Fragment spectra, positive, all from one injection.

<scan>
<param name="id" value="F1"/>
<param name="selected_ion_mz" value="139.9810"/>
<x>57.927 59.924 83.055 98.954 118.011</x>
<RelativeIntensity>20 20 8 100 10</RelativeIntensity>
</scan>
Reads as inorganic or metal-containing ion. A better scan would help confirm this. (p = 0.78). Retention 14.6 min. CE 15.

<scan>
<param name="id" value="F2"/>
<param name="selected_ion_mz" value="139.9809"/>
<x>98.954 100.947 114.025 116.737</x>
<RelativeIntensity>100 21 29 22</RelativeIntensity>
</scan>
Reads as inorganic or metal-containing ion. A better scan would help confirm this. (p = 0.78). Retention 14.7 min. CE 15.

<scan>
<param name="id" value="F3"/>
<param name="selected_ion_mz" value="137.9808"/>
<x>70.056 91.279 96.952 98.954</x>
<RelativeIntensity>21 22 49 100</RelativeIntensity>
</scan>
Reads as inorganic or metal-containing ion. A better scan would help confirm this. (p = 0.78). Retention 14.8 min. CE 15.

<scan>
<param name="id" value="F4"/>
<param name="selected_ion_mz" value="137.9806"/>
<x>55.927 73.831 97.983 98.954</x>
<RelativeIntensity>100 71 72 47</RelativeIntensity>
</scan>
Reads as inorganic or metal-containing ion. A better scan would help confirm this. (p = 0.78). Retention 14.8 min. CE 15.

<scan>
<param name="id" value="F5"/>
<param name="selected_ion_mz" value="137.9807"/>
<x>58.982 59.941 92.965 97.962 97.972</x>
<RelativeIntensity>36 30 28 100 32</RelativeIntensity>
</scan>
Reads as inorganic or metal-containing ion. A better scan would help confirm this. (p = 0.78). Retention 14.9 min. CE 15.

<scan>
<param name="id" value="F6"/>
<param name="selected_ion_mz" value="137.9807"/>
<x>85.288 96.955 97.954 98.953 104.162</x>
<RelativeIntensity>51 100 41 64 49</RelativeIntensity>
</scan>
Reads as inorganic or metal-containing ion. A better scan would help confirm this. (p = 0.78). Retention 14.9 min. CE 15.

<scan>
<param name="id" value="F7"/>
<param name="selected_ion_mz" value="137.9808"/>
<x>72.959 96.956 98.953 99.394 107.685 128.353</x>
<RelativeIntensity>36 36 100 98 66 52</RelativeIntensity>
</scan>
Reads as inorganic or metal-containing ion. A better scan would help confirm this. (p = 0.78). Retention 14.9 min. CE 15.

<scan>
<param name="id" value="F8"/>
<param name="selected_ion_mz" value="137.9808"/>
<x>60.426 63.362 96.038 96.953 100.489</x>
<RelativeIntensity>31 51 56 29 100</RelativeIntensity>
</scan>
Reads as inorganic or metal-containing ion. A better scan would help confirm this. (p = 0.78). Retention 14.9 min. CE 15.

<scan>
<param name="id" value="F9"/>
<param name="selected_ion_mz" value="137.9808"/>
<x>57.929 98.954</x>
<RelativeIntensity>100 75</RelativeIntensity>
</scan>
Reads as inorganic or metal-containing ion. A better scan would help confirm this. (p = 0.78). Retention 14.9 min. CE 15.

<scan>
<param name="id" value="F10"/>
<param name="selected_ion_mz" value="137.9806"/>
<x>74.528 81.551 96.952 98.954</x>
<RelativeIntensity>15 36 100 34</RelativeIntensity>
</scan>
Reads as inorganic or metal-containing ion. A better scan would help confirm this. (p = 0.78). Retention 15.0 min. CE 15.

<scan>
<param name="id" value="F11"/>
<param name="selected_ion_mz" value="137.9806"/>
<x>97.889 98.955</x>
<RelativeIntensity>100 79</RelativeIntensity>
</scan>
Reads as inorganic or metal-containing ion. A better scan would help confirm this. (p = 0.78). Retention 15.0 min. CE 15.

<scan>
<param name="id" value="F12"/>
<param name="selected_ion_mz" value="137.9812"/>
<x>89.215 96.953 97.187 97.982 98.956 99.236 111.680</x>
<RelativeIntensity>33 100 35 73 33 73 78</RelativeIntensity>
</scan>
Reads as inorganic or metal-containing ion. (p = 0.80). Retention 15.0 min. CE 15.

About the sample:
Acquired on: Waters SYNAPT G2-S
